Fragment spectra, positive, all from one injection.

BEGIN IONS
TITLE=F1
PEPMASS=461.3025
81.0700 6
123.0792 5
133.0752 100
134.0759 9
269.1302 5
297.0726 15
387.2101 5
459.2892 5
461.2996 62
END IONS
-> By mass alone: 133.0752 C8H9N2+, 81.0700 C6H9+. Formula: undetermined. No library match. RT 4.9 min.

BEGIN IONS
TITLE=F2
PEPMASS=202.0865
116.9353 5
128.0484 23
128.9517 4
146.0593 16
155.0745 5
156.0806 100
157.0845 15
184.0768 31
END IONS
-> Losses from the precursor: CH2O2 to 156.0806. By mass alone: 156.0806 C11H10N+. Formula: undetermined. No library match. RT 1.3 min.

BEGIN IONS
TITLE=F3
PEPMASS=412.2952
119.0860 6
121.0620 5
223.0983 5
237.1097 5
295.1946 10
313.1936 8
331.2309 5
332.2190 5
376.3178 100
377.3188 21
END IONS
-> Losses from the precursor: HCl to 376.3178. By mass alone: 119.0860 C9H11+. Formula: undetermined. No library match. RT 7.8 min.

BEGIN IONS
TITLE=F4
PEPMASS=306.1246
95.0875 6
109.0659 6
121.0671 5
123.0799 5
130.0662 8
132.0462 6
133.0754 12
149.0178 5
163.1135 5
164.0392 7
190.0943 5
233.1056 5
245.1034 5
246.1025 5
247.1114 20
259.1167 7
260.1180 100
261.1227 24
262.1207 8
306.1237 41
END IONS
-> Losses from the precursor: CH2O2 to 260.1180. By mass alone: 133.0754 C8H9N2+. Candidate ion formulas, none certain: C10H20N5O4S+ (70% of fragment height). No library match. RT 4.4 min.

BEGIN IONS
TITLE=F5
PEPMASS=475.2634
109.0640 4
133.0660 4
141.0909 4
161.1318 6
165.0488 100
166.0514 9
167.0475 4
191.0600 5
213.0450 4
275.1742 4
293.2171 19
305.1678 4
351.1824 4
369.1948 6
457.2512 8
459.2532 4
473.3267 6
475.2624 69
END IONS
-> By mass alone: 161.1318 C12H17+. Candidate ion formulas, none certain: C26H39N2O4S+ (83% of fragment height). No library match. RT 6.1 min.

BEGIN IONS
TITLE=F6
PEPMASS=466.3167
121.0990 10
145.1002 16 C11H13+
157.1000 9 C12H13+
158.0813 29 C7H12NO3+ (*C(C)CCC(=O)NCC(=O)O)
159.1183 15
175.1118 11 C12H15O+
175.1458 9
185.1314 11 C14H17+
187.1477 11 C14H19+
199.1477 12 C15H19+
201.1601 9
209.1320 21 C16H17+
211.1482 9 C16H19+
213.1637 27 C16H21+
225.1657 17
227.1435 29 C16H19O+
227.1780 28 C17H23+
229.1597 9 C16H21O+
237.1602 11
293.2249 14
295.2419 12
305.2040 8
319.2440 57
320.2439 15 C16H34NO5+ (loss of C10H10O)
337.2528 69 C24H33O+ (loss of C2H11NO5)
338.2596 23 C24H34O+•
412.2865 100 C26H38NO3+ (loss of 3 H2O)
413.2917 30
END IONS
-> Likely glycocholic acid, CC(CCC(=O)NCC(=O)O)C1CCC2C3C(O)CC4CC(O)CCC4(C)C3CC(O)C12C (C26H43NO6, [M+H]+). Class: Steroids and steroid derivatives. RT 4.8 min.
Possible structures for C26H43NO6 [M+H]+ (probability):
- glycocholic acid, CC(CCC(=O)NCC(=O)O)C1CCC2C3C(O)CC4CC(O)CCC4(C)C3CC(O)C12C 0.87
- none of these 0.13

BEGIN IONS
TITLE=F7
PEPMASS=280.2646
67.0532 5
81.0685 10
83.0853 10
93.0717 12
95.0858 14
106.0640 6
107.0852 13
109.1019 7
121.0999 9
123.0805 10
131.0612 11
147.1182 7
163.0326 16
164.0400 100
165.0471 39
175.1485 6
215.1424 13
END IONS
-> Tentative composition C18H34NO+. Much of the strong signal is not assigned to this ion. RT 7.5 min.

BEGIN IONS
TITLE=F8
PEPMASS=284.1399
128.0890 6
130.0651 100 C9H8N+ (loss of C7H10N2O2)
131.0692 20
132.0808 7 C9H10N+ (loss of C7H8N2O2)
155.0841 8
159.0756 6
159.0913 11 C10H11N2+ (loss of C6H7NO2)
END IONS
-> Likely cyclo(L-Trp-L-Pro), O=C1NC(Cc2c[nH]c3ccccc23)C(=O)N2CCCC12 or a close isomer (C16H17N3O2, [M+H]+). RT 3.4 min.
Possible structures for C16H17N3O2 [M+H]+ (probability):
- cyclo(L-Trp-L-Pro), O=C1NC(Cc2c[nH]c3ccccc23)C(=O)N2CCCC12 0.77
- none of these 0.23

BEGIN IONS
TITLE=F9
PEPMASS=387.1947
121.0975 4
123.0781 6
175.0164 100 C6H8O4P+
199.1504 4
231.0825 4
275.0696 15
331.1317 28 C15H24O6P+ (loss of C4H8)
332.1297 6
END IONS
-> Tentative composition C19H32O6P+. RT 5.7 min.
Possible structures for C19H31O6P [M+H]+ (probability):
- CC(C)(C)c1ccc(OP2(=O)OCC(CO)(CO)CO2)c(C(C)(C)C)c1 (in silico) 0.18
- none of these 0.82

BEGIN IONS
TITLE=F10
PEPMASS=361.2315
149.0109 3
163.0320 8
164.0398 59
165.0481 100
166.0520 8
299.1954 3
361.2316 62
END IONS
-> Candidate ion formulas, none certain: C21H33N2OS+ (87% of fragment height). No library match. RT 7.4 min.

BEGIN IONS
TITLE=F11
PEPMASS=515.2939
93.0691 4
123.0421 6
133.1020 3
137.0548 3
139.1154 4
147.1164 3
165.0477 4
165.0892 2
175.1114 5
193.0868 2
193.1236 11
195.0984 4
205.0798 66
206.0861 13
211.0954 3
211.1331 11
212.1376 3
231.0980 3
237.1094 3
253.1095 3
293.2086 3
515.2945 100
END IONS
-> By mass alone: 133.1020 C10H13+, 93.0691 C7H9+. Formula: undetermined. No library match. RT 5.5 min.

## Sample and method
Organism: Ceratotherium simum simum
Mass spectrometer: maXis
Preparation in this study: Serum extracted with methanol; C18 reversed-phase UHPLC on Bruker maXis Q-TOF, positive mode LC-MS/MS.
Material: serum
Extract: methanol
Treatment: digested
Title: SD Zoo - Rhino serum - 2020
Tags: Rhino, serum metabolome
Repository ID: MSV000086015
